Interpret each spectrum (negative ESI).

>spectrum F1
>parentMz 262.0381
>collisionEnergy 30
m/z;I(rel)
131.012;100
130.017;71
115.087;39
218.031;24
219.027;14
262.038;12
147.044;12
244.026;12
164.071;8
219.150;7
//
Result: Reads as metal adduct ion. (p = 0.60). It comes off at 6.4 min.

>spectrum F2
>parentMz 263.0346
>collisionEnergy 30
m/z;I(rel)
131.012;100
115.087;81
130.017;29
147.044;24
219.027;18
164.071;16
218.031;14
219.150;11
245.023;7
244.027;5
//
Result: The ion at 131.012 would be the monomer if this is a proton-bound dimer. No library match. Ranked ion formulas (unconfirmed): C8H11N2O6S- (score 0.68, explains 48%). Top candidate: [M-H]- of C8H12N2O6S. The spectrum may be mixed. It comes off at 6.4 min.

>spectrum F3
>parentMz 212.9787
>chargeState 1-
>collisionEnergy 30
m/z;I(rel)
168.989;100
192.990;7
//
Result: [M-H]- of C4HF7O2, probably PFBA, O=C(O)C(F)(F)C(F)(F)C(F)(F)F. (p = 0.80). It comes off at 6.5 min.
Structure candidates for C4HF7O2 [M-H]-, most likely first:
  PFBA, O=C(O)C(F)(F)C(F)(F)C(F)(F)F 80%
  not listed 20%
Peaks:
  m/z 168.989 C3F7- loss of CO2

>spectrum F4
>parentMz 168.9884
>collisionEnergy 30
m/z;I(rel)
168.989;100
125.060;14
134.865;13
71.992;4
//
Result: Reads as inorganic or metal-containing ion. A better scan would help confirm this. (p = 0.78). It comes off at 6.5 min.

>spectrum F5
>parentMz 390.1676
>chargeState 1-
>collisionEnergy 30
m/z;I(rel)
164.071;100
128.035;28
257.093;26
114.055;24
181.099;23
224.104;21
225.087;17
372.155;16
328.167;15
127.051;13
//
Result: Likely Pro-Glu-Phe, O=C(O)CCC(NC(=O)C1CCCN1)C(=O)NC(Cc1ccccc1)C(=O)O or a close isomer (C19H25N3O6, [M-H]-). Class: Carboxylic acids and derivatives. (p = 0.75). It comes off at 6.5 min.
Structure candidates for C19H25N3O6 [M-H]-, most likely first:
  Pro-Glu-Phe, O=C(O)CCC(NC(=O)C1CCCN1)C(=O)NC(Cc1ccccc1)C(=O)O 75%
  not listed 25%
Peaks:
  m/z 114.055 C5H8NO2-
  m/z 127.051 C5H7N2O2-
  m/z 128.035 C5H6NO3-
  m/z 164.071 C9H10NO2-
  m/z 224.104 C12H16O4-•
  m/z 225.087 C10H13N2O4-
  m/z 372.155 C19H22N3O5- loss of H2O

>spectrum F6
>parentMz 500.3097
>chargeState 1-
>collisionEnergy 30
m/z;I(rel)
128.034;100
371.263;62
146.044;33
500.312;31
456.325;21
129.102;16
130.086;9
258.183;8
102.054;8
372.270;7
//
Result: Likely formula C23H43N5O7 ([M-H]-, ion C23H42N5O7-). (p = 0.86). It comes off at 6.5 min.
Peaks:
  m/z 102.054 C4H8NO2-
  m/z 128.034 C5H6NO3-
  m/z 129.102 C6H13N2O-
  m/z 130.086 C6H12NO2-
  m/z 146.044 C5H8NO4-
  m/z 371.263 C18H35N4O4-

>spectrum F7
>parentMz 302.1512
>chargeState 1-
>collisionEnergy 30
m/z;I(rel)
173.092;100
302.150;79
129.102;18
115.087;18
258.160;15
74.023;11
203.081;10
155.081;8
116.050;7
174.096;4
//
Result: Likely Val-trp, CC(C)C(N)C(=O)NC(Cc1c[nH]c2ccccc12)C(=O)O or a close isomer (C16H21N3O3, [M-H]-). (p = 0.84). It comes off at 6.5 min.
Structure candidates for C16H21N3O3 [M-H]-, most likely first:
  Val-trp, CC(C)C(N)C(=O)NC(Cc1c[nH]c2ccccc12)C(=O)O 84%
  not listed 16%
Peaks:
  m/z 74.023 C2H4NO2-
  m/z 115.087 C5H11N2O-
  m/z 116.050 C8H6N-
  m/z 129.102 C6H13N2O-
  m/z 155.081 C7H11N2O2-
  m/z 173.092 C7H13N2O3-
  m/z 203.081 C11H11N2O2- loss of C5H9NO
  m/z 258.160 C15H20N3O- loss of CO2
  m/z 302.150 C16H20N3O3- (precursor)

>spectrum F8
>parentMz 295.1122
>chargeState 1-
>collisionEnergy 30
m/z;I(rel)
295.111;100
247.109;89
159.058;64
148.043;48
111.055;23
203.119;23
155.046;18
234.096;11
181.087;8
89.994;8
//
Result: The ion is C14H19N2O3S-. It comes off at 6.6 min.

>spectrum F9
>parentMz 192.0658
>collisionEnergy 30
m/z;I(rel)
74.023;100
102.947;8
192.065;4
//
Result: Likely formula C10H11NO3 ([M-H]-, ion C10H10NO3-). (p = 0.88). It comes off at 6.6 min.
Structure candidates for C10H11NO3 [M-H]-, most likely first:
  Phenylacetylglycine, O=C(O)CNC(=O)Cc1ccccc1 23%
  not listed 77%
Peaks:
  m/z 74.023 C2H4NO2-
  m/z 192.065 C10H10NO3- (precursor)

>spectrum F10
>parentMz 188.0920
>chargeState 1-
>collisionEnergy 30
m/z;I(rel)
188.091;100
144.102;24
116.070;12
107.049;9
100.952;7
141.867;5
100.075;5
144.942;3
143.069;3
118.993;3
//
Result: Tentatively N-Lactoyl-valine (N-Lac-Val), CC(O)C(=O)NC(C(=O)O)C(C)C (C8H15NO4, [M-H]-). A better scan would help confirm this. (p = 0.60). It comes off at 6.7 min.
Structure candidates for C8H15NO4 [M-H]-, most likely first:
  N-Lactoyl-valine (N-Lac-Val), CC(O)C(=O)NC(C(=O)O)C(C)C 60%
  not listed 40%
Peaks:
  m/z 100.075 C5H10NO- loss of C3H4O3
  m/z 107.049 C7H7O- loss of CH7NO3
  m/z 116.070 C5H10NO2- loss of C3H4O2
  m/z 144.102 C7H14NO2- loss of CO2
  m/z 188.091 C8H14NO4- (precursor)

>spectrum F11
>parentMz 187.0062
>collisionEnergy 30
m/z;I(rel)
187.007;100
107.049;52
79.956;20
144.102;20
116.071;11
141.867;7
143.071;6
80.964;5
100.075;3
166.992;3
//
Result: Ion formula probably C7H7O4S-. A better scan would help confirm this. It comes off at 6.7 min.

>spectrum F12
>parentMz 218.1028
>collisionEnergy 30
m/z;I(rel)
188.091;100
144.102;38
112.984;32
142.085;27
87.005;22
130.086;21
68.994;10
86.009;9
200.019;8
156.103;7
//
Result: Likely formula C9H17NO5 ([M-H]-, ion C9H16NO5-). (p = 0.86). It comes off at 6.7 min.
Peaks:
  m/z 130.086 C6H12NO2- loss of C3H4O3
  m/z 142.085 C7H12NO2- loss of C2H4O3
  m/z 144.102 C7H14NO2- loss of C2H2O3
  m/z 188.091 C8H14NO4- loss of CH2O

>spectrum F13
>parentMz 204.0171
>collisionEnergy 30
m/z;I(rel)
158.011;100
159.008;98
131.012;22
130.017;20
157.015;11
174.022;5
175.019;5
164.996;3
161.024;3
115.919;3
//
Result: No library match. Ranked ion formulas (unconfirmed): C5H7N3O4P- (score 0.15, explains 57%). Mass differences fit CH2O2 to 158.011, C2H2O3 to 130.017. It comes off at 6.8 min.

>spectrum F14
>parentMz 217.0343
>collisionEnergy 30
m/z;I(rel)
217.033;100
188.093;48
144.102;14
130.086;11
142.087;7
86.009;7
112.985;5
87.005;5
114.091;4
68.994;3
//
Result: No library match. No confident formula. It comes off at 6.8 min.

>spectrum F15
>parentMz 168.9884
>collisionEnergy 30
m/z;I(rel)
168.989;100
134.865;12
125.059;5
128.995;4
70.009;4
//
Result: Reads as inorganic or metal-containing ion. A better scan would help confirm this. (p = 0.78). It comes off at 6.9 min.

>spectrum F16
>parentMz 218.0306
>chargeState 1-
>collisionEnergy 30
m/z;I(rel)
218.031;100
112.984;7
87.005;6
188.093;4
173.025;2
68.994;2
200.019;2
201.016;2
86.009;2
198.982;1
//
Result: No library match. No confident formula. Mass differences fit H2O to 200.019. It comes off at 6.9 min.

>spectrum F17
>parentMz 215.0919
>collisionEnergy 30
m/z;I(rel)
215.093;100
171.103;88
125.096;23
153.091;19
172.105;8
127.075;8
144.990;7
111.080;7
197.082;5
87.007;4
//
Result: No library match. No confident formula. It comes off at 6.9 min.

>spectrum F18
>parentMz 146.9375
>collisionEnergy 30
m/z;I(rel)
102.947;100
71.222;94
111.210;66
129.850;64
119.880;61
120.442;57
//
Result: Reads as inorganic or metal-containing ion. A better scan would help confirm this. (p = 0.78). It comes off at 7.1 min.

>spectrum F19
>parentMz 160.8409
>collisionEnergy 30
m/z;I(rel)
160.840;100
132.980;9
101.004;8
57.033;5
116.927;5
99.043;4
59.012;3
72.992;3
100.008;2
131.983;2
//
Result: Reads as inorganic or metal-containing ion. A better scan would help confirm this. (p = 0.78). It comes off at 7.1 min.

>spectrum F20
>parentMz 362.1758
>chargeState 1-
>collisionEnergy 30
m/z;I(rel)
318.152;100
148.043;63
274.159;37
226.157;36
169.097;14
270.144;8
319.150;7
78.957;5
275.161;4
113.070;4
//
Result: Likely formula C15H29N3O5S ([M-H]-, ion C15H28N3O5S-). It comes off at 7.1 min.

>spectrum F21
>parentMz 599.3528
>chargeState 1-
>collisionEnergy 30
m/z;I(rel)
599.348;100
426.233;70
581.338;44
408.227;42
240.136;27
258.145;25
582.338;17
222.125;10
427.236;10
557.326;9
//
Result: Ion formula probably C26H47N8O8-. (p = 0.61). It comes off at 7.1 min.
Peaks:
  m/z 222.125 C13H18O3-•
  m/z 426.233 C19H32N5O6-
  m/z 557.326 C25H45N6O8- loss of CH2N2
  m/z 581.338 C26H45N8O7- loss of H2O
  m/z 599.348 C26H47N8O8- (precursor)

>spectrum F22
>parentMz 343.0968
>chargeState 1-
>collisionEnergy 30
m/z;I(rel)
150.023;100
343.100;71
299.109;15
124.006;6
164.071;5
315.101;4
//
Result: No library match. Ranked ion formulas (unconfirmed): C16H16N4O3P- (score 0.12, explains 56%). It comes off at 7.1 min.

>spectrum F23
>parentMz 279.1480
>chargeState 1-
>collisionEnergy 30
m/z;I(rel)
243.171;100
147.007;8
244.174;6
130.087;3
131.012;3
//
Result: The ion is C12H24ClN2O3-. This ion alone may not settle the call. It comes off at 7.2 min.

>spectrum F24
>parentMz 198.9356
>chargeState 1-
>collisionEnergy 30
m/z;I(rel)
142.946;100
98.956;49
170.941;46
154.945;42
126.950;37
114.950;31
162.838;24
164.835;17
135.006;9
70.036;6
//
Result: Reads as inorganic or metal-containing ion. (p = 0.80). It comes off at 7.2 min.

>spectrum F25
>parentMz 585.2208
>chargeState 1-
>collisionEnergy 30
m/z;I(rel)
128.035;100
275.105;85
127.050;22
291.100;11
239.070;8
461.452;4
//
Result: Likely formula C28H34N4O10 ([M-H]-, ion C28H33N4O10-). (p = 0.89). It comes off at 7.3 min.
Peaks:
  m/z 127.050 C5H7N2O2-
  m/z 128.035 C5H6NO3-
  m/z 239.070 C15H11O3-
  m/z 275.105 C19H15O2-
  m/z 291.100 C19H15O3-

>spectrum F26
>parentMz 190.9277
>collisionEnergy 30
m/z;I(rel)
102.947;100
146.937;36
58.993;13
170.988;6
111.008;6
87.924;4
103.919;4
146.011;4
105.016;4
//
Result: Reads as inorganic or metal-containing ion. (p = 0.80). It comes off at 7.4 min.

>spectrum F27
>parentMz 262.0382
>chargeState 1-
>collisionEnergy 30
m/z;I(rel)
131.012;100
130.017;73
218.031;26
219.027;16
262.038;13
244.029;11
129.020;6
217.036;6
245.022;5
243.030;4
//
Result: Reads as metal adduct ion. (p = 0.60). It comes off at 7.5 min.

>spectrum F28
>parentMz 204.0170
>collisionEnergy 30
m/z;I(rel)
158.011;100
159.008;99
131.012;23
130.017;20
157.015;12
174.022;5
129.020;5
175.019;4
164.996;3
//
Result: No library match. No confident formula. Mass differences fit CH2O2 to 158.011, C2H2O3 to 130.017. It comes off at 7.5 min.

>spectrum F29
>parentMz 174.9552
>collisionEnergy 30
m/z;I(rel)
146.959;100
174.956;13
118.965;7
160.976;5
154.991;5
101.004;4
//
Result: Reads as inorganic or metal-containing ion. A better scan would help confirm this. (p = 0.78). It comes off at 7.5 min.

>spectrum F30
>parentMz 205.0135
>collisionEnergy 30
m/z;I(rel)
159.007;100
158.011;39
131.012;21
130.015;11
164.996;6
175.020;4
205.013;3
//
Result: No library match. Ranked ion formulas (unconfirmed): C5H6ClN4O3- (score 0.80, explains 65%). Mass differences fit CH2O2 to 159.007, C2H2O3 to 131.012. It comes off at 7.6 min.

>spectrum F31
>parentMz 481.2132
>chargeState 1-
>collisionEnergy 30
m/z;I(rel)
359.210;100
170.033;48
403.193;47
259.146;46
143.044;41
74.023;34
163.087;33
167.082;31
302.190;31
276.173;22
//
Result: Likely formula C22H34N4O6S ([M-H]-, ion C22H33N4O6S-). (p = 0.95). It comes off at 7.7 min.
Structure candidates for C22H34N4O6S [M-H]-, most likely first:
  CCC(C)C(NC(=O)C(N)Cc1ccccc1)C(=O)NC(CS)C(=O)NC(C(=O)O)C(C)O (in silico) 6%
  CC(C)CC(NC(=O)C(N)Cc1ccccc1)C(=O)NC(CS)C(=O)NC(C(=O)O)C(C)O (in silico) 5%
  not listed 89%
Peaks:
  m/z 74.023 C2H4NO2-
  m/z 143.044 C5H7N2O3-
  m/z 163.087 C9H11N2O-
  m/z 167.082 C8H11N2O2-

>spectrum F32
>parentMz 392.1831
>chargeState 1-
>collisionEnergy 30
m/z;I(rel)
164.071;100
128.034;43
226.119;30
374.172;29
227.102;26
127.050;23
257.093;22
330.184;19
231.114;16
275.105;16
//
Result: [M-H]- of C19H27N3O6; a weak lead is Val-Glu-Phe, CC(C)C(N)C(=O)NC(CCC(=O)O)C(=O)NC(Cc1ccccc1)C(=O)O or something close to it. (p = 0.64). It comes off at 7.7 min.
Structure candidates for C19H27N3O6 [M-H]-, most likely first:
  Val-Glu-Phe, CC(C)C(N)C(=O)NC(CCC(=O)O)C(=O)NC(Cc1ccccc1)C(=O)O 64%
  not listed 36%
Peaks:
  m/z 127.050 C5H7N2O2-
  m/z 128.034 C5H6NO3-
  m/z 164.071 C9H10NO2-
  m/z 227.102 C10H15N2O4-
  m/z 257.093 C17H11N3-•
  m/z 275.105 C17H13N3O-•

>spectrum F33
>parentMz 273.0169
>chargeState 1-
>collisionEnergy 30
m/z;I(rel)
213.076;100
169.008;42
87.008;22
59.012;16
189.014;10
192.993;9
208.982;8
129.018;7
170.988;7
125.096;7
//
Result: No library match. No confident formula. It comes off at 7.7 min.

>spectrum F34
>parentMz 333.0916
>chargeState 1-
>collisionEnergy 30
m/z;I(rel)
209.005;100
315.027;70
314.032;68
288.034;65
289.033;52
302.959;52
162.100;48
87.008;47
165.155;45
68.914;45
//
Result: Ion formula probably C16H17N2O4S-. This ion alone may not settle the call. Much of the strong signal is not assigned to this ion. It comes off at 7.7 min.

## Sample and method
Organism: Homo sapiens
Instrument: Agilent 6545 QTOF
Sample metadata: extract: 80% methanol; material: breast cancer cells; strain: MDA-MB-231; genotype: control (empty vector); chromatography: Reversed phase; Agilent InfityLab Poroshell 120 SB-C18 (100 x 2.1mm, 2.7um)
Dataset: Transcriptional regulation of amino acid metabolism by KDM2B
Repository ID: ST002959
